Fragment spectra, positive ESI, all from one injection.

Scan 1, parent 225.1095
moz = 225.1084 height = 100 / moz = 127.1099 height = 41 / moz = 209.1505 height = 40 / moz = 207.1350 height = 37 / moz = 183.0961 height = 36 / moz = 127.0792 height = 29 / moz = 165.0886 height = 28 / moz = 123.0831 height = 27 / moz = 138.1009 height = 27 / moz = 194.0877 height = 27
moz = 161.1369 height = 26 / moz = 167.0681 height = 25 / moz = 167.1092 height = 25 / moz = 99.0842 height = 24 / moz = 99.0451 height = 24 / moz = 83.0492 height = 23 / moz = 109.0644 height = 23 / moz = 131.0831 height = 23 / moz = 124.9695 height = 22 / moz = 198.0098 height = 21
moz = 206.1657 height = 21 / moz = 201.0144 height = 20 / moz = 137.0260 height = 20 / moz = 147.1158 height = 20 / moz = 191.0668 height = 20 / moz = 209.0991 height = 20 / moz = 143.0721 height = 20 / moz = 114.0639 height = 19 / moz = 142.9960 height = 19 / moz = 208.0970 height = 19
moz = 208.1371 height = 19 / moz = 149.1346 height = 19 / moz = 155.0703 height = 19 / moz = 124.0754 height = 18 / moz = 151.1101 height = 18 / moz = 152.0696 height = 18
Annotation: Precursor loses C2H4O2 to 165.0886. Tentative composition C10H18NaO4+. This scan alone may not settle the call. RT 118 s.

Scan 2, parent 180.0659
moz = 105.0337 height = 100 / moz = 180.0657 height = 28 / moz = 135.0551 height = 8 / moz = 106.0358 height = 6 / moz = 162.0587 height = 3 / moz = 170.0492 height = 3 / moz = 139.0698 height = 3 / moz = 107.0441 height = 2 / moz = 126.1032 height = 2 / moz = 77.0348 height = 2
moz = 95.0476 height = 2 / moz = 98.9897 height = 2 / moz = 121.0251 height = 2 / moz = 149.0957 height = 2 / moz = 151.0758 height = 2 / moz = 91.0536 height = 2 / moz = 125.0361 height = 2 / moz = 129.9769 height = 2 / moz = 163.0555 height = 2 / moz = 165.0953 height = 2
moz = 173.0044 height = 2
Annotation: Precursor loses C2H5NO2 to 105.0337. Ion formula C9H10NO3+; adduct and structure open. This scan alone may not settle the call. RT 119 s.

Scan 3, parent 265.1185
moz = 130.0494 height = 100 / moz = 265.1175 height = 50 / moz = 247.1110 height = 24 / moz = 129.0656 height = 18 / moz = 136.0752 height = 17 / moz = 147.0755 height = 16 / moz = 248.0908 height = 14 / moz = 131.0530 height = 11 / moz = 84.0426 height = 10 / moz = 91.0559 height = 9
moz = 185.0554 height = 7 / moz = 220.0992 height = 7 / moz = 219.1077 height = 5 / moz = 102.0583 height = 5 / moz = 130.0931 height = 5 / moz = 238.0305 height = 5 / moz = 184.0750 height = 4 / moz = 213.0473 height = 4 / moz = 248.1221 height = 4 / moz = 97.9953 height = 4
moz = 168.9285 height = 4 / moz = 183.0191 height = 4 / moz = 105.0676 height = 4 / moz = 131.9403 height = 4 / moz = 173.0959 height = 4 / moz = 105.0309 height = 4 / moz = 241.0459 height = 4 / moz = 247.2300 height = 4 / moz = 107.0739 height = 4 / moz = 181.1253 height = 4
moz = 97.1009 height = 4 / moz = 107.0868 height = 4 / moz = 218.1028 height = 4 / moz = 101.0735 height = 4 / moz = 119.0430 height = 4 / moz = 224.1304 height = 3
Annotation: Precursor loses NH3 to 248.0908, C5H7NO3 to 136.0752. Fragments: 130.0494 C5H8NO3+, 129.0656 C5H9N2O2+. [M+H]+ of C13H16N2O4; best candidate, uncertain: Phenylacetylglutamine, NC(=O)CCC(NC(=O)Cc1ccccc1)C(=O)O. RT 119 s.
Candidates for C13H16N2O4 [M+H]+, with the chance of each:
  0.59 Phenylacetylglutamine, NC(=O)CCC(NC(=O)Cc1ccccc1)C(=O)O
  0.41 other

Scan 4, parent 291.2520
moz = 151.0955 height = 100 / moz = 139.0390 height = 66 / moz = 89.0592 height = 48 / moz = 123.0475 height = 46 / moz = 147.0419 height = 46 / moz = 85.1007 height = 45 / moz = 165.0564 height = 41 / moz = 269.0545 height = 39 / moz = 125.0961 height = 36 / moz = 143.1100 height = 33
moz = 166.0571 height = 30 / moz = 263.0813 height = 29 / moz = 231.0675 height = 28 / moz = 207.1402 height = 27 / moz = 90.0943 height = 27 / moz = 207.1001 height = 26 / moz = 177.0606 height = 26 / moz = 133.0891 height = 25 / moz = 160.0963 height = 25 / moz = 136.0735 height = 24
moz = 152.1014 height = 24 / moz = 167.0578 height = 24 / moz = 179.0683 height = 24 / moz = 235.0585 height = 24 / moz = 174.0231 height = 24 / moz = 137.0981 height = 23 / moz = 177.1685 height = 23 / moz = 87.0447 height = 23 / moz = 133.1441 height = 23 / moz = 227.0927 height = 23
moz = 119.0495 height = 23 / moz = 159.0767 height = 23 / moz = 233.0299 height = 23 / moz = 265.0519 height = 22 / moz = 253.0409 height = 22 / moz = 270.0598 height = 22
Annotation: Fragments with one fitting formula: 133.1441 C5H17N4+, 89.0592 C4H9O2+, 87.0447 C4H7O2+, 85.1007 C6H13+. Possible markers: 89.0592 (polyethylene glycol unit). RT 120 s.

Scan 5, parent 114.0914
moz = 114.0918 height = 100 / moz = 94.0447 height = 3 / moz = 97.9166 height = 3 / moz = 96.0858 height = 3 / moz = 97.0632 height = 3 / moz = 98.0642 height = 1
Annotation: Ion formula C6H12NO+; adduct and structure open. RT 121 s.

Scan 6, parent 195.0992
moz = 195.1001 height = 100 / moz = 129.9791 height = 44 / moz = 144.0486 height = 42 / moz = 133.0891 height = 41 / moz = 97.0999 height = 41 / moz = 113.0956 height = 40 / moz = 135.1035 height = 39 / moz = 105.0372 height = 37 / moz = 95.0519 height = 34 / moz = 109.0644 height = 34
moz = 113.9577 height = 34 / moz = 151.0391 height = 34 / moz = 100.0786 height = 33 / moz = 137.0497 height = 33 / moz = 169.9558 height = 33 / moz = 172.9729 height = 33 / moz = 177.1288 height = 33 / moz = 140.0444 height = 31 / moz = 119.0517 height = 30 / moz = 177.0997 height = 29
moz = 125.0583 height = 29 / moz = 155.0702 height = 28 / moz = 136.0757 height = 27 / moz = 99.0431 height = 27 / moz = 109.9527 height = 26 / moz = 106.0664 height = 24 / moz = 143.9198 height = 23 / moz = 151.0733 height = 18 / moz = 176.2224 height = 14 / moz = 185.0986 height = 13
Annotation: Tentative composition C9H16NaO3+. This scan alone may not settle the call. Some main peaks are unassigned, so the spectrum may be mixed. RT 124 s.

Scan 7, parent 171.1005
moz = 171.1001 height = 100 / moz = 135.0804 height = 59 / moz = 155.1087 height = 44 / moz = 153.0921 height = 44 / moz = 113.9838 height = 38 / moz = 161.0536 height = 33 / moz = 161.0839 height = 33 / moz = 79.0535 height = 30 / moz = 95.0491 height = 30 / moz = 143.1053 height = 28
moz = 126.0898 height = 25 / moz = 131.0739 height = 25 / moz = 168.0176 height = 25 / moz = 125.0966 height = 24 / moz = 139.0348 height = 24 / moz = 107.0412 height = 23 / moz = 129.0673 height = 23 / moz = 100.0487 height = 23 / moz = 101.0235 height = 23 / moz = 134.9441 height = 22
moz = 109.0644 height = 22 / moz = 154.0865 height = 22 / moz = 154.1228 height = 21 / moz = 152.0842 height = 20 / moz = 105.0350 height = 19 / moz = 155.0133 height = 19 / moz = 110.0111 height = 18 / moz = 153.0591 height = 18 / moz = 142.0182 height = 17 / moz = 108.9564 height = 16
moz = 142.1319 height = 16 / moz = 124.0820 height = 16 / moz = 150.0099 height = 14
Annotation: Precursor loses CO to 143.1053. Tentative composition C9H15O3+. This scan alone may not settle the call. RT 124 s.

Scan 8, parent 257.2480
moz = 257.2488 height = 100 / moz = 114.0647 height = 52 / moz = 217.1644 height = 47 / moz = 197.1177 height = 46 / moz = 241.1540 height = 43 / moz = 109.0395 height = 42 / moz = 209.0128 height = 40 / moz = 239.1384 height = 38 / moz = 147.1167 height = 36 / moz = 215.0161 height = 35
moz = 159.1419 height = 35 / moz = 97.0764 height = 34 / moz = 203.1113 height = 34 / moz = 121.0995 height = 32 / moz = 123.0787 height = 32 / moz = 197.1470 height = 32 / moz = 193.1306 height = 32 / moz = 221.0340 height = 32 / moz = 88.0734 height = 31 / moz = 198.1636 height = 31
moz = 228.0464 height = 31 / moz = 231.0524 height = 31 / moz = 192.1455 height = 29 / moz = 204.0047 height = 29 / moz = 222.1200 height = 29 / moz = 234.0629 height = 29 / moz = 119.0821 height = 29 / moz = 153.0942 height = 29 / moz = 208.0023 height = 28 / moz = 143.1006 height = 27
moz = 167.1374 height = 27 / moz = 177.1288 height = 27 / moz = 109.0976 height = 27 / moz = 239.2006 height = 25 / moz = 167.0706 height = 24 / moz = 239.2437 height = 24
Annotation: Tentative composition C16H33O2+. This scan alone may not settle the call. Some main peaks are unassigned, so the spectrum may be mixed. RT 126 s.

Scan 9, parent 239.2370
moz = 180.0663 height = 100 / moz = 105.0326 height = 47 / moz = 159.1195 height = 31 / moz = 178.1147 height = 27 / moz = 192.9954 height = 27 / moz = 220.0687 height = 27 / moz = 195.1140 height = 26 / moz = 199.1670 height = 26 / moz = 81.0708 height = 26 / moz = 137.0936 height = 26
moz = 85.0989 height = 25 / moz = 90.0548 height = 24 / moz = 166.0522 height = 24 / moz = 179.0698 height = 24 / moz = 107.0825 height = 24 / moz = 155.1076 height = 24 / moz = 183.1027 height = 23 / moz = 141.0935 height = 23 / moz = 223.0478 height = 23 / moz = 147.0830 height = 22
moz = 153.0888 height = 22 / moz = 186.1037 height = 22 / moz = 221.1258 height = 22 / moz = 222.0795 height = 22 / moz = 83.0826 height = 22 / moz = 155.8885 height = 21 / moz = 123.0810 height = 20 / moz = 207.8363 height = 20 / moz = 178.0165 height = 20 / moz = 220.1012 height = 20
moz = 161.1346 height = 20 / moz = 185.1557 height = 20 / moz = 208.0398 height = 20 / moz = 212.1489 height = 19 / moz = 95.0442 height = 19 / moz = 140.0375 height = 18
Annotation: Tentative composition C16H31O+. Some main peaks are unassigned, so the spectrum may be mixed. RT 129 s.

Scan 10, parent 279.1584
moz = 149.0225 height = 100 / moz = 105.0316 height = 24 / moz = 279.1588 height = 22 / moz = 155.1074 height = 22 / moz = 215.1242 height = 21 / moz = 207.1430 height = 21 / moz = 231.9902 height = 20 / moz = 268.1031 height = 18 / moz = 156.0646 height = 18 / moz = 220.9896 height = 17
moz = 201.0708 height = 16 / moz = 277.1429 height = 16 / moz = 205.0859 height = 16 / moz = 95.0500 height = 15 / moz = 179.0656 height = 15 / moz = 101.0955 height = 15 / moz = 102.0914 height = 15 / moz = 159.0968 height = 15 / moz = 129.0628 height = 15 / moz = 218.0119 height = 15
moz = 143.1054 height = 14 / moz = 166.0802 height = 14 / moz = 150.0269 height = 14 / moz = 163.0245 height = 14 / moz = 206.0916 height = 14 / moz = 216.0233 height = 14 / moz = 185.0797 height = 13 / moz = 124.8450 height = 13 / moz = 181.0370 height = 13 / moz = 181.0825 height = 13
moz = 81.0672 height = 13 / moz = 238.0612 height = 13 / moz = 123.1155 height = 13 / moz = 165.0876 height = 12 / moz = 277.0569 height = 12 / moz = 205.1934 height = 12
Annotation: Fragments: 205.0859 C12H13O3+, 155.1074 C9H15O2+, 149.0225 C8H5O3+. Tentative composition C16H23O4+. Some main peaks are unassigned, so the spectrum may be mixed. RT 132 s.

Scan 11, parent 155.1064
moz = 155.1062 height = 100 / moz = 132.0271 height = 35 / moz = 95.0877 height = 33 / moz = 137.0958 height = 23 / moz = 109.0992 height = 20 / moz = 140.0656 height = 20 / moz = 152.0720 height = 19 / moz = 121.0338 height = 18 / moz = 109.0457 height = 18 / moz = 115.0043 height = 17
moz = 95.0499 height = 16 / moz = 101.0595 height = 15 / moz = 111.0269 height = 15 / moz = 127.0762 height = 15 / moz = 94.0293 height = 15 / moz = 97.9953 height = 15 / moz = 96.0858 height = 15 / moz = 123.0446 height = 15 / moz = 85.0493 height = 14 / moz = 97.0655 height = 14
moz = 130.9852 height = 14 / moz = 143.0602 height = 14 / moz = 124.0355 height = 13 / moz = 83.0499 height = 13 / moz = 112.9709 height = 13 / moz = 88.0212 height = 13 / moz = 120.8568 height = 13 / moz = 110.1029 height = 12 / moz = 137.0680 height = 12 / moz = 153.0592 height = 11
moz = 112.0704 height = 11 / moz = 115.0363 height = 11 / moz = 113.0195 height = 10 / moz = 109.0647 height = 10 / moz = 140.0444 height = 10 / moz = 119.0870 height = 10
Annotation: Precursor loses H2O to 137.0958, C2H6O to 109.0647. Fragment formulas: 137.0958 C9H13O+, 101.0595 C5H9O2+, 95.0499 C6H7O+. Tentative composition C9H15O2+. Some main peaks are unassigned, so the spectrum may be mixed. RT 133 s.

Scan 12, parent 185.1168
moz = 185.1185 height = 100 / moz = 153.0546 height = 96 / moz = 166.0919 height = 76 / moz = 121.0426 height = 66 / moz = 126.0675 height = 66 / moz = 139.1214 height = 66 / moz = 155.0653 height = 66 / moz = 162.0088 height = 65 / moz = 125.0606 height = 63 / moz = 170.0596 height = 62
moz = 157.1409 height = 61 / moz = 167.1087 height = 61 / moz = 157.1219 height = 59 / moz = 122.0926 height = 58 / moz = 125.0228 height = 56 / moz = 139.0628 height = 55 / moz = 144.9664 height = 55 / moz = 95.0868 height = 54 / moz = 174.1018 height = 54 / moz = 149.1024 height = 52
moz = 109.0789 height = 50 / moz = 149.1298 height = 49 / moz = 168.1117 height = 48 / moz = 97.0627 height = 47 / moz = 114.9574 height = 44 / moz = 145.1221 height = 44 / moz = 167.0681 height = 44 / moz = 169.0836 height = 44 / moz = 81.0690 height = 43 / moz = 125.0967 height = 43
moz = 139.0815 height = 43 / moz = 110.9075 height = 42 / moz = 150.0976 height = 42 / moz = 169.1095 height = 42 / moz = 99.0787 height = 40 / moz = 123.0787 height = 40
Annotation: Precursor loses CO to 157.1219. Assigned ions: 157.1219 C9H17O2+, 125.0967 C8H13O+, 125.0606 C7H9O2+, 81.0690 C6H9+. Tentative composition C10H17O3+. Some main peaks are unassigned, so the spectrum may be mixed. RT 137 s.

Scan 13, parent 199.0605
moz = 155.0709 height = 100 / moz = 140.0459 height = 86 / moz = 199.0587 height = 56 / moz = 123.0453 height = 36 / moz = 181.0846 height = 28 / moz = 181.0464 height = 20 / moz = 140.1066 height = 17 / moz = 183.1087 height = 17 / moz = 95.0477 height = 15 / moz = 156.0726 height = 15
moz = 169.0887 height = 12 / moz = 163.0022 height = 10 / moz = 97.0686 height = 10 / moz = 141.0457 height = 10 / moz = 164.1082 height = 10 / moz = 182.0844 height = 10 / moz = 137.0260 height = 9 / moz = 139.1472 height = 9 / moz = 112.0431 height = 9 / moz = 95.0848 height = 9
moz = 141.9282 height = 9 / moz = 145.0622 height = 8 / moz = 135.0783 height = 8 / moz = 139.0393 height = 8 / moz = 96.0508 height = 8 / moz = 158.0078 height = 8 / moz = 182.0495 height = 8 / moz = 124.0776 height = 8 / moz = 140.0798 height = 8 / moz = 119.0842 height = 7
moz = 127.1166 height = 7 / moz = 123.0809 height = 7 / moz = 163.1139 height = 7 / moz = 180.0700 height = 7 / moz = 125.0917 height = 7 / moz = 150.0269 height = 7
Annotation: Precursor loses CO2 to 155.0709. Fragment formulas: 155.0709 C8H11O3+, 139.0393 C7H7O3+. [M+H]+ of C9H10O5; best candidate, uncertain: Syringic acid, COc1cc(C(=O)O)cc(OC)c1O. RT 147 s.
Candidates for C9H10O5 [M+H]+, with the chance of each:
  0.56 Syringic acid, COc1cc(C(=O)O)cc(OC)c1O
  0.20 3-Hydroxy-4,5-dimethoxybenzoic acid, COc1cc(C(=O)O)cc(O)c1OC
  0.24 other

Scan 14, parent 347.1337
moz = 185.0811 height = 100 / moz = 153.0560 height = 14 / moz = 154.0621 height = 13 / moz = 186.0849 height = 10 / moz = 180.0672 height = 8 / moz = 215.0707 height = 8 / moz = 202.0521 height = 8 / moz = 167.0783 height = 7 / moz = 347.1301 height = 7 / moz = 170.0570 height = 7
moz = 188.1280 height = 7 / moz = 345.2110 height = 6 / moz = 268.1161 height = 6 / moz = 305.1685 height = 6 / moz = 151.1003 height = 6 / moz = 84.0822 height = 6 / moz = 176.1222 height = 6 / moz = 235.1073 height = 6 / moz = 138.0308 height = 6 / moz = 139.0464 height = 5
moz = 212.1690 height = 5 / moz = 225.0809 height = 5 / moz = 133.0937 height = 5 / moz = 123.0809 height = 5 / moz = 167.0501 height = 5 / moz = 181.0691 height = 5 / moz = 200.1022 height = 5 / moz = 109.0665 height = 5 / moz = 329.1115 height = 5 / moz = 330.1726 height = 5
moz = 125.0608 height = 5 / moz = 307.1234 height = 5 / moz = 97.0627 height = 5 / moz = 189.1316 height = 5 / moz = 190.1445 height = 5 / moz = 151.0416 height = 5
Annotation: Precursor loses C6H10O5 to 185.0811. Peaks explained: 215.0707 C13H11O3+, 185.0811 C9H13O4+. Likely formula C15H22O9 ([M+H]+, ion C15H23O9+). Class: Organooxygen compounds. RT 147 s.

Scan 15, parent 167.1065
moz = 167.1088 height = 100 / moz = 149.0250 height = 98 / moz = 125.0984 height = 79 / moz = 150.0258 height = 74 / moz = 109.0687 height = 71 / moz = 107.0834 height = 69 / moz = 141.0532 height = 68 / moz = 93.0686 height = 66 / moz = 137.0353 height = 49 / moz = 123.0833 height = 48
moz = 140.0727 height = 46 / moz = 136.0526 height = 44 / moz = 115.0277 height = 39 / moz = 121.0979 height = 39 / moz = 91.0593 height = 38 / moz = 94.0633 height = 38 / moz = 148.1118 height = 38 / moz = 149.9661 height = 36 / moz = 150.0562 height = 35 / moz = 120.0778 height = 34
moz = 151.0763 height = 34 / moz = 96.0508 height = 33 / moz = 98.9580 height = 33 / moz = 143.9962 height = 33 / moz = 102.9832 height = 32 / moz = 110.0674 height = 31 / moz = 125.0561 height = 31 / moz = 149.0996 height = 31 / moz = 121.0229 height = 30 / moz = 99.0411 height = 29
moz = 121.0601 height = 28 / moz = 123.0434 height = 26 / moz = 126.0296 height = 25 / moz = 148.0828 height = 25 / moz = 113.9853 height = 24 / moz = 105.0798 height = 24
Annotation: Fragments with one fitting formula: 151.0763 C9H11O2+. RT 148 s.

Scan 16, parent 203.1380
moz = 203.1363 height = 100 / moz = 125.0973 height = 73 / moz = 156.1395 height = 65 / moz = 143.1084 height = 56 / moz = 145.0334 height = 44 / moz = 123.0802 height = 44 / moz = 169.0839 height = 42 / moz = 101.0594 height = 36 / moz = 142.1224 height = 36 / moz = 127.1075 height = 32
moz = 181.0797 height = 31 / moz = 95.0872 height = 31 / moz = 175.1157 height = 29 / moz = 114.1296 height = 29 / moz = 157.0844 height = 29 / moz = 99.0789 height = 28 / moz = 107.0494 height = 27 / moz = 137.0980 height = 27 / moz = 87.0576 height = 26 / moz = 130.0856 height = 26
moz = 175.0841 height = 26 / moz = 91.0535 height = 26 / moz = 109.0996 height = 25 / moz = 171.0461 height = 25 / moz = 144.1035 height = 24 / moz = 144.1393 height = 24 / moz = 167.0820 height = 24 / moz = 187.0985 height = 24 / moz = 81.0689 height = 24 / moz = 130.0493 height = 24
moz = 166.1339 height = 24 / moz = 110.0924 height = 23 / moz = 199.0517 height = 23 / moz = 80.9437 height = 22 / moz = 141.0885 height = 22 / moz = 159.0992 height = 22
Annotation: Tentative composition C9H19N2O3+. This scan alone may not settle the call. RT 149 s.

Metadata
Listed for the study as a whole: Homo sapiens, environmental samples
MS platform: maXis
Preparation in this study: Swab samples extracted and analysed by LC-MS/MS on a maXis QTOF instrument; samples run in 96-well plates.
Material: house floor surface
Title: Amazon skin and environmental samples
Repository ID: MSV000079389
